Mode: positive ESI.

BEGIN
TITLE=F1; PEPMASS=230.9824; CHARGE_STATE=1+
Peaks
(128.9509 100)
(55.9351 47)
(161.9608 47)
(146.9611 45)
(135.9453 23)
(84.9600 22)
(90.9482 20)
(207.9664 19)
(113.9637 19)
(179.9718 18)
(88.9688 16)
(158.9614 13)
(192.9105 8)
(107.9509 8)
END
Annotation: Likely inorganic or metal-containing ion. Retention 2.2 min.

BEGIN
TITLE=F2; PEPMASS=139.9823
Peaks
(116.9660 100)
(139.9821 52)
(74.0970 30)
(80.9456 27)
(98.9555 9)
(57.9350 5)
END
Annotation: Likely inorganic or metal-containing ion. Retention 2.5 min.

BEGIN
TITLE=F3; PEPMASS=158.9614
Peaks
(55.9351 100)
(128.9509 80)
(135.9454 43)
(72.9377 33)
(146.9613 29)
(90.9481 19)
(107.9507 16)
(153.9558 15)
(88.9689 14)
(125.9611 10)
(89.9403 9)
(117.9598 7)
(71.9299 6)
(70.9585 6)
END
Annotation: Likely inorganic or metal-containing ion. Retention 2.5 min.

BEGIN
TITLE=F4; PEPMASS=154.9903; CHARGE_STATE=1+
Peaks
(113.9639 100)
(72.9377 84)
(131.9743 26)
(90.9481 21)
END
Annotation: Likely inorganic or metal-containing ion. Retention 2.4 min.

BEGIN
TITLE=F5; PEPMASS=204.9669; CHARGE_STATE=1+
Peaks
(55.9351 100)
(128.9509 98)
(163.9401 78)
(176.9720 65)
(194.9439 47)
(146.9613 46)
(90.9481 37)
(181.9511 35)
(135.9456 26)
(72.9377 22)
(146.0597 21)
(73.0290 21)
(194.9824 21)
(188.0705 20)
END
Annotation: Likely inorganic or metal-containing ion. Retention 2.2 min.

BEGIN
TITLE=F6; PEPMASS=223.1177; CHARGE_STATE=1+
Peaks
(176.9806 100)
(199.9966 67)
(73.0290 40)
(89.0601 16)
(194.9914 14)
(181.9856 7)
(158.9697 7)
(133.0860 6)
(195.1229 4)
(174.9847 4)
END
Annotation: The ion is C9H19O6+. Some main peaks are unassigned, so the spectrum may be mixed. Retention 2.3 min.

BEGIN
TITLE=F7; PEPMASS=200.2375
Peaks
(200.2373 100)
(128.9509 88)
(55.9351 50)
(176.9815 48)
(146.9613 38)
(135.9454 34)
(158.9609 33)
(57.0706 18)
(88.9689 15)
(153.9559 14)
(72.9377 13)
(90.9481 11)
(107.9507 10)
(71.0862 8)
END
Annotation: Ion formula probably C13H30N+. The call may need more than this one scan. Some main peaks are unassigned, so the spectrum may be mixed. Retention 2.1 min.

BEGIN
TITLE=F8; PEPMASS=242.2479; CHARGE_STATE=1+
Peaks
(242.2477 100) <precursor>
(214.2165 46) <C13H28NO+>
(74.0607 21) <C3H8NO+>
(57.0706 12) <C4H9+>
(60.0450 7) <C2H6NO+>
(71.0862 6) <C5H11+>
(69.0705 5) <C5H9+>
(67.0548 4) <C5H7+>
(55.0550 4) <C4H7+>
(81.0704 4) <C6H9+>
(70.0293 4)
(183.1746 4) <C12H23O+>
(72.9377 3)
(200.2367 3)
END
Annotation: Likely formula C15H31NO ([M+H]+, ion C15H32NO+). Retention 2.2 min.

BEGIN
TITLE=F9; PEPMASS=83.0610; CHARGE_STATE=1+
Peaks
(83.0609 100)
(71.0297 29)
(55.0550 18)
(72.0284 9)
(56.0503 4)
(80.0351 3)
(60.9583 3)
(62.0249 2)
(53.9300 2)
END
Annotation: Likely formula C4H6N2 ([M+H]+, ion C4H7N2+). Retention 2.3 min.

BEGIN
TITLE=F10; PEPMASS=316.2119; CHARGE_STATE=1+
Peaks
(316.2112 100) <precursor>
(216.1230 51) <C10H18NO4+>
(159.0652 30) <C7H11O4+>
(99.0445 17) <C5H7O2+>
(115.0391 14) <C5H7O3+>
(85.0652 12) <C5H9O+>
(176.0913 11) <C7H14NO4+>
(102.0915 9) <C5H12NO+>
(84.0812 9) <C5H10N+>
(57.0704 7) <C4H9+>
(81.0703 6) <C6H9+>
(123.1166 3) <C9H15+>
(84.9603 3)
END
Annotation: Tentatively COC(=O)CCC(=O)OCCN1C(C)(C)CC(O)CC1(C)C (C16H29NO5, [M+H]+). Retention 2.2 min.
Ranked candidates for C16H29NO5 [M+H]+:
  COC(=O)CCC(=O)OCCN1C(C)(C)CC(O)CC1(C)C (0.64)
  C=C(CC(=O)OC)OOCCN1C(C)(C)CC(O)CC1(C)C (0.06)
  COC(=O)CCC(=O)OCCN1C(C)(C)CCC(O)C1(C)C (0.03)
  not listed (0.27)

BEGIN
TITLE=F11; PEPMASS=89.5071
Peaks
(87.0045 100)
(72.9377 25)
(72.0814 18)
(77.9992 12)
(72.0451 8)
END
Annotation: No confident formula. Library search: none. Retention 2.4 min.

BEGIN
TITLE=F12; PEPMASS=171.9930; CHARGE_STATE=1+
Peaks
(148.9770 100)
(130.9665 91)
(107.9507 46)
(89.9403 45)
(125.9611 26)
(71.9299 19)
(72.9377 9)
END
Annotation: Likely inorganic or metal-containing ion. Retention 2.3 min.

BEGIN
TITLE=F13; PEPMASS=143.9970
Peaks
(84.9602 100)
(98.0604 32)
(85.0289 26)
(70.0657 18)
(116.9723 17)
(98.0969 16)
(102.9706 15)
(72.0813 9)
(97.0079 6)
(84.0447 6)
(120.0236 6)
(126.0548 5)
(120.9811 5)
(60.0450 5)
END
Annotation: Likely inorganic or metal-containing ion. This scan alone may not settle the call. Retention 2.2 min.

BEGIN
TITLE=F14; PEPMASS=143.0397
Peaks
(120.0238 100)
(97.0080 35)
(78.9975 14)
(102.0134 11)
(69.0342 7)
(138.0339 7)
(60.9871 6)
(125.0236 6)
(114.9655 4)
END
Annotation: Small ions: 69.0342 C4H5O+. No confident formula. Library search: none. Retention 2.5 min.

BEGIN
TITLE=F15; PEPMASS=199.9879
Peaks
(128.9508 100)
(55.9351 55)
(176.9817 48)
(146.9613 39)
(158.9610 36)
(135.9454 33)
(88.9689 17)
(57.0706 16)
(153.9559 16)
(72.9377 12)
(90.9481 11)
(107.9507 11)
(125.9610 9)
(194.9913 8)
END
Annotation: Likely inorganic or metal-containing ion. Retention 2.2 min.

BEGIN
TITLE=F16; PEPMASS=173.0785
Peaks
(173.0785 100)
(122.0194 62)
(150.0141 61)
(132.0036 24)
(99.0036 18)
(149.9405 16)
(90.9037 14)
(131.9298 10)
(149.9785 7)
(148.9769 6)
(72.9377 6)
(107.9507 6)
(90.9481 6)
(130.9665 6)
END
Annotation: The ion is C6H14NaO4+. Another ion of the same compound would help confirm this. Some main peaks are unassigned, so the spectrum may be mixed. Retention 2.5 min.

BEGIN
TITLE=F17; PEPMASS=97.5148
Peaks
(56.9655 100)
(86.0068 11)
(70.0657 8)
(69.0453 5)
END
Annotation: No confident formula. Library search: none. Retention 2.2 min.

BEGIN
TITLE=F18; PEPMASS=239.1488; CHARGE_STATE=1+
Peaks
(89.0602 100) <C4H9O2+ (*CCOCCO)>
(133.0860 38) <C6H13O3+ (*CCOCCOCCO)>
(239.1481 12) <precursor>
(117.9597 11)
(55.9351 11)
(177.1119 6) <C8H17O4+ (*CCOCCOCCOCCO)>
(215.9123 5)
(198.0014 4)
(128.9508 4)
(158.9617 4)
END
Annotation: Likely pentaethylene glycol, OCCOCCOCCOCCOCCO (C10H22O6, [M+H]+). Likely class: Organooxygen compounds. Retention 2.2 min.
Ranked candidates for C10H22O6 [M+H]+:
  pentaethylene glycol, OCCOCCOCCOCCOCCO (0.81)
  not listed (0.19)

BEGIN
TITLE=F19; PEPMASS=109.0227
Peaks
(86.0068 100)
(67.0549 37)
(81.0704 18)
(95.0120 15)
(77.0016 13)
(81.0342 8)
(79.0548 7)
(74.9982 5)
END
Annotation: No confident formula. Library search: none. Retention 2.2 min.

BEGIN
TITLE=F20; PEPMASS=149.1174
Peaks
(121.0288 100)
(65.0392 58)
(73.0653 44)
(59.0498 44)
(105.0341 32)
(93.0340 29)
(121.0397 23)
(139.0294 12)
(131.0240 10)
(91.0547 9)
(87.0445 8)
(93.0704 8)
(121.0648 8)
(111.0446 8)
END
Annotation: Ion formula probably C7H17O3+. Retention 2.4 min.

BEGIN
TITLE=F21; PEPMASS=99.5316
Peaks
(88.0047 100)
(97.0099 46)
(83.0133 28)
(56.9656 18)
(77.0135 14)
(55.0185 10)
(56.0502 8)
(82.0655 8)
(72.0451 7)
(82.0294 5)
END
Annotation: No confident formula. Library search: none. Retention 2.1 min.

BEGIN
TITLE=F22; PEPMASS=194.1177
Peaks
(194.1176 100) <precursor>
(135.0441 86) <C8H7O2+>
(58.0659 22) <C3H8N+>
(107.0495 14) <C7H7O+>
(170.9729 5)
END
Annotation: Tentatively (4-carboxyphenyl)methyl-trimethylazanium, C[N+](C)(C)Cc1ccc(C(=O)O)cc1 or a related isomer (C11H16NO2, [M]+). Retention 2.3 min.
Ranked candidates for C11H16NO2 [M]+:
  (4-carboxyphenyl)methyl-trimethylazanium, C[N+](C)(C)Cc1ccc(C(=O)O)cc1 (0.48)
  (3-carboxyphenyl)methyl-trimethylazanium, C[N+](C)(C)Cc1cccc(C(=O)O)c1 (0.06)
  not listed (0.46)

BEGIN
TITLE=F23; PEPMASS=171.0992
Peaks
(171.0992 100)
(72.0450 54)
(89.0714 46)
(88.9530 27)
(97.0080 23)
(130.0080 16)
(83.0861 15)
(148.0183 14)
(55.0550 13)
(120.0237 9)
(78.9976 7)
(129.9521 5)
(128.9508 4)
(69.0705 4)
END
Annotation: Ion formula probably C7H16NaO3+. Another ion of the same compound would help confirm this. Retention 2.3 min.

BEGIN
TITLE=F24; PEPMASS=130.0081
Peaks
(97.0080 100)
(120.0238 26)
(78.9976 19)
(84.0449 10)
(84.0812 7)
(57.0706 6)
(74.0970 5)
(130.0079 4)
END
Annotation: Likely aluminium adduct ion: AlC3H5NO3+. Retention 2.3 min.

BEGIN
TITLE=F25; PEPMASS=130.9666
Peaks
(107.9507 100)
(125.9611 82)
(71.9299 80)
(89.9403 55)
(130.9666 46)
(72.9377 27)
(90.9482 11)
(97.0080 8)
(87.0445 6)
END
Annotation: Likely inorganic or metal-containing ion. Retention 2.1 min.

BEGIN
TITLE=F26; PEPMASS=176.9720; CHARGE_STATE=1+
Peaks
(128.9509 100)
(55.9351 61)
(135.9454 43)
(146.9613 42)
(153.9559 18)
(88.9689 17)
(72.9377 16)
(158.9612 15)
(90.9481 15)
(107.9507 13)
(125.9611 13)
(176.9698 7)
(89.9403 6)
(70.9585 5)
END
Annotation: Likely inorganic or metal-containing ion. Retention 2.2 min.

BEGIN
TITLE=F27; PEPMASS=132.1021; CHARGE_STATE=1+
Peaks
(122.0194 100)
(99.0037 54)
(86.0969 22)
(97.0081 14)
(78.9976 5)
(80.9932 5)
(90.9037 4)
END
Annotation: The ion is C6H14NO2+. Some main peaks are unassigned, so the spectrum may be mixed. Retention 2.4 min.

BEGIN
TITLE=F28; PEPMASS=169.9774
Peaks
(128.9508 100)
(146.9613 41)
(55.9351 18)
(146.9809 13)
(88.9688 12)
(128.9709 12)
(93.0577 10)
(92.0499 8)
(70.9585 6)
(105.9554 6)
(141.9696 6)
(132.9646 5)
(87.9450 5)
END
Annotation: Likely inorganic or metal-containing ion. Retention 2.2 min.

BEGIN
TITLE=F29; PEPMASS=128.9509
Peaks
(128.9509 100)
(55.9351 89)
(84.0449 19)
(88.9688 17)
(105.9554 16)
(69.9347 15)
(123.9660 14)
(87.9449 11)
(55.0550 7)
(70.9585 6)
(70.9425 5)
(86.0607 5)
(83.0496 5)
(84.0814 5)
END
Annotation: Ion formula probably C2H3Cl2O2+. Some main peaks are unassigned, so the spectrum may be mixed. Retention 2.1 min.

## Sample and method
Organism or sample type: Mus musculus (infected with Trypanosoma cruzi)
MS platform: Q Exactive
Study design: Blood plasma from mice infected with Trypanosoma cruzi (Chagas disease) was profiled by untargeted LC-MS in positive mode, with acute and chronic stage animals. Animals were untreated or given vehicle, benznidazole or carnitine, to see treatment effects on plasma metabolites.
This injection: treatment: benznidazole; latitude and longitude as deposited: 35.19 N, 97.44 W; health: acute Chagas disease; material: blood plasma; method: polar C18, positive mode, Q Exactive; extract: methanol (100%)
Data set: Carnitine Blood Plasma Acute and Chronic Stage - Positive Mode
